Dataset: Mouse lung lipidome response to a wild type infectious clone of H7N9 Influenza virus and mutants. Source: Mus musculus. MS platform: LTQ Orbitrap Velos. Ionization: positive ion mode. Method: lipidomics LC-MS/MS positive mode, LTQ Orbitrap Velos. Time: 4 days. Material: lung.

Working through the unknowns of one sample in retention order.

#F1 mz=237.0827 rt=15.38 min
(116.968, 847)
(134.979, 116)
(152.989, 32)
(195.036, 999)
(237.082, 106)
Reads as calcium adduct ion (CaC8H21O3S+). (p = 0.93)

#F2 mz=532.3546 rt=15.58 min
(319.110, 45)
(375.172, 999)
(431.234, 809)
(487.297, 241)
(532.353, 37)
Losses from the precursor: C2H7N to 487.297. Tentative formulas, best first: C31H51NO4P+ (100% of fragment height). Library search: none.

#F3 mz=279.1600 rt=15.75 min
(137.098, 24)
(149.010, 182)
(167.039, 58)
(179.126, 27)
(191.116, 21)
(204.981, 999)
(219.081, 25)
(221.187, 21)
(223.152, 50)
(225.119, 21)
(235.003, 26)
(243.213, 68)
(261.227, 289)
Best ion formula, uncertain: C16H23O4+. A better scan would help confirm this. Much of the strong signal is not assigned to this ion.

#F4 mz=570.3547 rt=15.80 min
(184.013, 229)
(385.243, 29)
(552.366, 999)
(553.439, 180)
The ion is C30H53NO7P+. A better scan would help confirm this. Much of the strong signal is not assigned to this ion.

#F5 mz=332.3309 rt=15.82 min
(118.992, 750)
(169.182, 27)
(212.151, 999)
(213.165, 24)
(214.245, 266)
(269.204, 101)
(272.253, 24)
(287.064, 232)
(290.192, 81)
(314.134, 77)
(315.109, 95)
The ion is C23H42N+. A better scan would help confirm this. Much of the strong signal is not assigned to this ion.

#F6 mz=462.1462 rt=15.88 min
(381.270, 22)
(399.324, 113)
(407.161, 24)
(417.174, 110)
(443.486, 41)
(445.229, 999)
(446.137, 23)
Likely siloxane background ion. A better scan would help confirm this. (p = 0.93)

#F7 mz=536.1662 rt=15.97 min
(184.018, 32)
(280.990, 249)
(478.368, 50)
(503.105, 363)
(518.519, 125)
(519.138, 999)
Likely siloxane background ion. A better scan would help confirm this. (p = 0.93)

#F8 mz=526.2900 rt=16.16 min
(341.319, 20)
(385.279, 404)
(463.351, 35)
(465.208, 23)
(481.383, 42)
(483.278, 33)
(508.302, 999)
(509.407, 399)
The ion is C27H45NO7P+. A better scan would help confirm this. Much of the strong signal is not assigned to this ion.
